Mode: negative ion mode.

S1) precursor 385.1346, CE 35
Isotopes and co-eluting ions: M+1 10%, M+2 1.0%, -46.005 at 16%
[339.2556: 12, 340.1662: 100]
The ion is C14H25O12-. Another ion of the same compound would help confirm this. Some main peaks are unassigned, so the spectrum may be mixed. Eluted at 1500 s.

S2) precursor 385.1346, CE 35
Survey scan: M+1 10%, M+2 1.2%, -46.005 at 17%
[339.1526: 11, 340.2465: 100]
The ion is C14H25O12-. Another ion of the same compound would help confirm this. Some main peaks are unassigned, so the spectrum may be mixed. Eluted at 1502 s.

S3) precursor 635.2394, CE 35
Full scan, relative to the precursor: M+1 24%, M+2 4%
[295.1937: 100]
Candidate ion formulas, none certain: C37H35N2O8- (68% of fragment height). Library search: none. Eluted at 1505 s.

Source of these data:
Listed for the study as a whole: Petroselinum crispum, blank sample
MS platform: LTQ-FT (Thermo Fisher Scientific)
Sample: tissue: shoot; cultivar: Paramount; treatment: cultivation shelf grown; organism: Petroselinum crispum
Dataset: LC-MS analysis of parsley
Repository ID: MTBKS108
